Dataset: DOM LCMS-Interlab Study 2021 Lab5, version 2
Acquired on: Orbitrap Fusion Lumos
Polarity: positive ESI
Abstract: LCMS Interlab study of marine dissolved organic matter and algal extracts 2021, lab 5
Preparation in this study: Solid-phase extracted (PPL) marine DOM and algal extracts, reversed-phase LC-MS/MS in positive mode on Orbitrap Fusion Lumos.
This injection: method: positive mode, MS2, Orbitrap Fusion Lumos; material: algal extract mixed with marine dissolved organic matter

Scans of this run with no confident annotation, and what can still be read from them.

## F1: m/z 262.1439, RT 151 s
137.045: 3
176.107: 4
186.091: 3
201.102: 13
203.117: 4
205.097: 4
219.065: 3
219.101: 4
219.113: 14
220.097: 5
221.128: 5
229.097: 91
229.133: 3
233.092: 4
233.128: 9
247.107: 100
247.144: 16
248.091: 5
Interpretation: Tentative composition C15H20NO3+. May be an in-source fragment. Much of the strong signal is not assigned to this ion.

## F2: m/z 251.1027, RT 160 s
58.065: 20 = C3H8N+
109.065: 13 = C7H9O+
161.107: 15 = C10H13N2+ (C2H2O4 lost)
163.075: 13 = C10H11O2+ (C2H4N2O2 lost)
189.091: 18
189.102: 19 = C11H13N2O+ (CH2O3 lost)
191.081: 12 = C10H11N2O2+ (C2H4O2 lost)
191.118: 15
205.085: 18
205.097: 12 = C11H13N2O2+ (CH2O2 lost)
205.133: 15
206.117: 78
215.081: 28 = C12H11N2O2+ (2 H2O lost)
219.113: 14
233.092: 61 = C12H13N2O3+ (H2O lost)
233.128: 45
234.112: 23
251.103: 100 = C12H15N2O4+ (precursor)
Interpretation: Ion formula C12H15N2O4+; adduct and structure open.

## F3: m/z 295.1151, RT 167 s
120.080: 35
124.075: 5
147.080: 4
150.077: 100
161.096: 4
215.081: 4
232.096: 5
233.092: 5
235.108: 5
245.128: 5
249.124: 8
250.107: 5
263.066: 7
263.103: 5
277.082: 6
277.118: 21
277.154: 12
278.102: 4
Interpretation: Small ions: 150.077 C6H8N5+, 120.080 C8H10N+. Formula candidates: C11H15N6O4+ (score 0.43, explains 41%). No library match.

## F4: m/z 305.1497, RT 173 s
123.080: 6 = C8H11O+
173.096: 5 = C12H13O+
185.095: 5 = C13H13O+
187.111: 4 = C13H15O+
199.111: 5 = C14H15O+
213.090: 6 = C14H13O2+ (C2H8N2O2 lost)
217.085: 4 = C13H13O3+ (C3H8N2O lost)
231.101: 4 = C14H15O3+ (C2H6N2O lost)
241.085: 5 = C15H13O3+ (CH8N2O lost)
245.128: 8 = C14H17N2O2+ (C2H4O2 lost)
259.095: 7 = C15H15O4+ (CH6N2 lost)
259.108: 6 = C14H15N2O3+ (C2H6O lost)
261.123: 6 = C14H17N2O3+ (C2H4O lost)
273.123: 17 = C15H17N2O3+ (CH4O lost)
287.102: 11
287.138: 10 = C16H19N2O3+ (H2O lost)
288.086: 5
305.149: 100 = C16H21N2O4+ (precursor)
Interpretation: Likely formula C16H20N2O4 ([M+H]+, ion C16H21N2O4+).
Structure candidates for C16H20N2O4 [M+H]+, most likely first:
0.27 Tomaymycin, CC=C1CC2C(OC)Nc3cc(O)c(OC)cc3C(=O)N2C1
0.73 not listed

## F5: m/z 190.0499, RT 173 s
91.054: 1
116.049: 2
134.096: 1
144.044: 1
144.081: 1
147.068: 1
148.076: 1
162.055: 100 = C9H8NO2+ (CO lost)
162.091: 4
190.050: 36 = C10H8NO3+ (precursor)
Interpretation: [M+H]+ of C10H7NO3; best candidate, uncertain: Kynurenic acid, O=C(O)c1cc(=O)c2ccccc2[nH]1.
Structure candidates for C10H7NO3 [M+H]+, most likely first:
0.60 Kynurenic acid, O=C(O)c1cc(=O)c2ccccc2[nH]1
0.05 8-hydroxy-2-quinolinecarboxylic acid, O=C(O)c1ccc2cccc(O)c2n1
0.35 not listed

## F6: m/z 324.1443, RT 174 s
218.080: 8 = C12H12NO3+
232.096: 8 = C13H14NO3+ (C3H8O3 lost)
246.075: 16 = C13H12NO4+ (C3H10O2 lost)
246.111: 25 = C14H16NO3+ (C2H6O3 lost)
260.091: 11 = C14H14NO4+ (C2H8O2 lost)
260.127: 8 = C15H18NO3+ (CH2O2 + H2O lost)
264.122: 15 = C14H18NO4+ (C2H4O2 lost)
274.106: 13 = C15H16NO4+ (CH6O2 lost)
278.102: 21 = C14H16NO5+ (C2H6O lost)
278.138: 14 = C15H20NO4+ (CH2O2 lost)
288.122: 8 = C16H18NO4+ (2 H2O lost)
292.080: 27
292.117: 28 = C15H18NO5+ (CH4O lost)
306.096: 24
306.133: 29 = C16H20NO5+ (H2O lost)
306.169: 11
307.128: 12
324.143: 100 = C16H22NO6+ (precursor)
Interpretation: Likely formula C16H21NO6 ([M+H]+, ion C16H22NO6+).

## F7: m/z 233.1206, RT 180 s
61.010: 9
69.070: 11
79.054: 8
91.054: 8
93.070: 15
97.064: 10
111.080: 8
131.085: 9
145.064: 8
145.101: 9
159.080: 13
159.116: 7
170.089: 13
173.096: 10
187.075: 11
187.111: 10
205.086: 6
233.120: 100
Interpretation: Small ions: 111.080 C7H11O+, 97.064 C6H9O+, 69.070 C5H9+. No formula scored well. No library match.

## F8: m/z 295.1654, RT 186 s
120.044: 13 = C7H6NO+
138.091: 53 = C8H12NO+
161.096: 12 = C11H13O+
176.056: 17
189.091: 16 = C12H13O2+
203.106: 11 = C13H15O2+ (C2H8N2O2 lost)
231.101: 12 = C14H15O3+ (CH8N2O lost)
235.108: 11 = C12H15N2O3+ (C3H8O lost)
249.124: 20 = C13H17N2O3+ (C2H6O lost)
250.143: 43 = C14H20NO3+ (CH3NO lost)
263.102: 19
263.138: 11 = C14H19N2O3+ (CH4O lost)
277.118: 32
277.155: 20 = C15H21N2O3+ (H2O lost)
277.227: 14
278.102: 12
278.211: 11
295.165: 100 = C15H23N2O4+ (precursor)
Interpretation: Tentative composition C15H23N2O4+.

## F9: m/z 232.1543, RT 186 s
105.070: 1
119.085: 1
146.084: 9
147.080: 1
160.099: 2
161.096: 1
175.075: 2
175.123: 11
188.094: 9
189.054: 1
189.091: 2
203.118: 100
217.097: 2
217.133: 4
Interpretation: Ion formula C11H22NO4+; adduct and structure open. This scan alone may not settle the call. Much of the strong signal is not assigned to this ion.

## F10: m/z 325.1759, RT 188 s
124.075: 1
171.089: 2
182.117: 1
197.092: 1 = C9H13N2O3+
203.118: 1
234.112: 1
235.144: 1
251.139: 29 = C13H19N2O3+ (C3H6O2 lost)
265.155: 1
266.162: 21 = C14H22N2O3+•
279.134: 1 = C14H19N2O4+ (C2H6O lost)
293.113: 1
295.128: 3 = C14H19N2O5+ (C2H6 lost)
307.129: 2
307.165: 1
308.112: 1
310.152: 18 = C15H22N2O5+•
325.175: 100 = C16H25N2O5+ (precursor)
Interpretation: Likely formula C16H24N2O5 ([M+H]+, ion C16H25N2O5+). This scan alone may not settle the call.
Structure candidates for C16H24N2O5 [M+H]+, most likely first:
0.12 COC1=C(NC2=CCCCC2)CC(O)(CO)CC1=NCC(=O)O (in silico)
0.88 not listed

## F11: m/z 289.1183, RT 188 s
71.049: 3
85.028: 2
99.044: 100 = C5H7O2+
121.064: 2
145.101: 2
158.117: 2
216.101: 2
230.117: 3
231.068: 5
244.096: 2
244.132: 3
258.132: 5
262.106: 2
272.091: 3
272.110: 6
272.127: 5
272.164: 6
273.124: 2
Interpretation: Tentative composition C15H17N2O4+. May be an in-source fragment.

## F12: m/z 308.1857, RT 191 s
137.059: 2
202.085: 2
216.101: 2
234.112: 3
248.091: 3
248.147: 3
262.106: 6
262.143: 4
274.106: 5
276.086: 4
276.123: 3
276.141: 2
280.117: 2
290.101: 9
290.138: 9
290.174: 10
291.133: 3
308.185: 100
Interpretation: Tentative composition C17H26NO4+. The call may need more than this one scan.

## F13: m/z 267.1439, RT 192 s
59.049: 44 = C3H7O+
89.059: 19 = C4H9O2+
105.070: 7 = C8H9+
117.054: 100 = C5H9O3+
124.075: 7
138.091: 15
161.059: 8
175.075: 8
203.070: 7
204.102: 7
206.154: 7
207.077: 8
207.113: 7
221.129: 9
222.112: 12
239.108: 8
249.124: 10
250.107: 10
Interpretation: Likely formula C11H22O7 ([M+H]+, ion C11H23O7+). Class: Carboxylic acids and derivatives. This scan alone may not settle the call.
Structure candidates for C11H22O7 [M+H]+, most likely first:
0.20 COC(=O)COCCOCCOCCOCCO
0.80 not listed

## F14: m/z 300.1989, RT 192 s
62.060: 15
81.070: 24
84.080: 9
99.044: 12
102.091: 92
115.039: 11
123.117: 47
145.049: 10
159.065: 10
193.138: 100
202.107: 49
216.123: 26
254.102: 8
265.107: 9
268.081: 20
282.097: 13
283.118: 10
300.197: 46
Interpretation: Small ions: 123.117 C9H15+, 102.091 C5H12NO+, 99.044 C5H7O2+, 84.080 C5H10N+, 81.070 C6H9+, 62.060 C2H8NO+. No formula scored well. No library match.

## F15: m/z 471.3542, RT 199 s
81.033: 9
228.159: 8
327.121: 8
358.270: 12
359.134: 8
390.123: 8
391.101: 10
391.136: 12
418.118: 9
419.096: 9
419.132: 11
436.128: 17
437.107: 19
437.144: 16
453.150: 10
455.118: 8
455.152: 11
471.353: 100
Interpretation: Small ions: 81.033 C5H5O+. No formula scored well. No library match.

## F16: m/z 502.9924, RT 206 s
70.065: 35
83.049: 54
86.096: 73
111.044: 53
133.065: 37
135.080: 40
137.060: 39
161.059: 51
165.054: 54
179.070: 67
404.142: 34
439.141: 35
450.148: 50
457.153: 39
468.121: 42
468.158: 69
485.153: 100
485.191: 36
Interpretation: Small ions: 137.060 C8H9O2+, 135.080 C9H11O+, 111.044 C6H7O2+, 86.096 C5H12N+, 83.049 C5H7O+, 70.065 C4H8N+. No formula scored well. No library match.

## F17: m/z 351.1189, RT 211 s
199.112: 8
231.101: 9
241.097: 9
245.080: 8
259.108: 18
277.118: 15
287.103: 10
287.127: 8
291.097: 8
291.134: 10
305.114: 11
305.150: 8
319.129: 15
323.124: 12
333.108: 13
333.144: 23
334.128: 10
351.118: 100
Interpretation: Precursor loses H2O to 333.108, CO to 323.124, CH2O2 + H2O to 287.103, C2H2O3 to 277.118. No formula scored well. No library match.

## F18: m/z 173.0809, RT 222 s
67.054: 61 = C5H7+
71.049: 29 = C4H7O+
79.054: 16 = C6H7+ (C2H6O4 lost)
85.064: 100 = C5H9O+ (C3H4O3 lost)
91.054: 11 = C7H7+ (CH6O4 lost)
95.049: 52 = C6H7O+ (C2H6O3 lost)
105.070: 14
110.104: 13
113.059: 35 = C6H9O2+ (C2H4O2 lost)
115.054: 13
117.070: 20
123.044: 46 = C7H7O2+ (CH6O2 lost)
127.075: 31 = C7H11O2+ (CH2O2 lost)
130.078: 13
131.085: 14
145.065: 18
145.101: 27
158.072: 16
Interpretation: Likely formula C8H12O4 ([M+H]+, ion C8H13O4+).

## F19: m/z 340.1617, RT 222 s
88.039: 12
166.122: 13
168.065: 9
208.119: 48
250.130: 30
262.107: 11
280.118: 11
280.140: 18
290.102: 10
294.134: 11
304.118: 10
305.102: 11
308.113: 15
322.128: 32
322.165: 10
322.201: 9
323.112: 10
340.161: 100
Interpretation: Precursor loses C2H4O2 to 280.140, C5H8O4 to 208.119. Small ions: 168.065 C8H10NO3+, 166.122 C10H16NO+, 88.039 C3H6NO2+. No formula scored well. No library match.

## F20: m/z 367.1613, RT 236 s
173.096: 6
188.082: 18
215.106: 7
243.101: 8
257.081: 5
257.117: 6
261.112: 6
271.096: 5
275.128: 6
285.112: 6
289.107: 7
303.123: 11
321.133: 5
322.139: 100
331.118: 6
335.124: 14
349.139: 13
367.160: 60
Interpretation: Precursor loses CH3NO to 322.139. Formula candidates: C16H23N4O6+ (score 0.12, explains 65%). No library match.

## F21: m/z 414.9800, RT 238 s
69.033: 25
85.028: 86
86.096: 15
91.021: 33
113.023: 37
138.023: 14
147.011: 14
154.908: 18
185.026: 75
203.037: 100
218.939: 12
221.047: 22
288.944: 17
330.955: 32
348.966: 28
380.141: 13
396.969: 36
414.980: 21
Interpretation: Precursor loses H2O to 396.969. Small ions: 113.023 C5H5O3+, 86.096 C5H12N+, 85.028 C4H5O2+, 69.033 C4H5O+. No formula scored well. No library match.

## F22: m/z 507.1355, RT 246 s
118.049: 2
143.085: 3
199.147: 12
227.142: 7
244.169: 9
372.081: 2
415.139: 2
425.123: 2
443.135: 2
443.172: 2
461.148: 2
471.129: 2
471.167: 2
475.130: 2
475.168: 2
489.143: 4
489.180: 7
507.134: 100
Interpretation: Small ions: 143.085 C11H11+, 118.049 C4H8NO3+. No formula scored well. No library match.

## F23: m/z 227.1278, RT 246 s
55.054: 45 = C4H7+
67.054: 23 = C5H7+
79.054: 22 = C6H7+
81.070: 20 = C6H9+
83.085: 19 = C6H11+
93.070: 20 = C7H9+
97.101: 49 = C7H13+
107.085: 31 = C8H11+
109.064: 15 = C7H9O+
121.064: 12 = C8H9O+
125.096: 54 = C8H13O+
135.080: 15 = C9H11O+ (C3H8O3 lost)
171.101: 12 = C9H15O3+ (C3H4O lost)
181.086: 12 = C10H13O3+ (C2H6O lost)
181.101: 12
189.112: 23 = C9H17O4+ (C3H2 lost)
199.112: 18
227.128: 100 = C12H19O4+ (precursor)
Interpretation: Ion formula C12H19O4+; adduct and structure open. This scan alone may not settle the call.

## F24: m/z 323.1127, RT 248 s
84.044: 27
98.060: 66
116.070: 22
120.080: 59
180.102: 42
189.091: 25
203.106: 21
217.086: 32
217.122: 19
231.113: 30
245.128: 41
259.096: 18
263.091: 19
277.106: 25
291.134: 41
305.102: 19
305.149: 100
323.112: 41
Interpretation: Likely calcium adduct ion: CaC10H23N2O7+.

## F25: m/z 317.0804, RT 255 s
112.021: 16 = C5H6NS+
140.016: 55 = C6H6NOS+
144.065: 10 = C6H10NO3+
157.101: 5 = C12H13+
172.042: 42 = C7H10NO2S+
200.037: 100 = C8H10NO3S+
211.112: 6
215.106: 5
227.107: 5
228.032: 21 = C9H10NO4S+ (C3H7NO2 lost)
229.122: 6
243.101: 5
257.059: 47 = C10H13N2O4S+ (C2H4O2 lost)
257.117: 7
271.096: 6
271.133: 11
285.054: 8 = C11H13N2O5S+ (CH4O lost)
299.128: 5
Interpretation: Likely formula C12H16N2O6S ([M+H]+, ion C12H17N2O6S+).
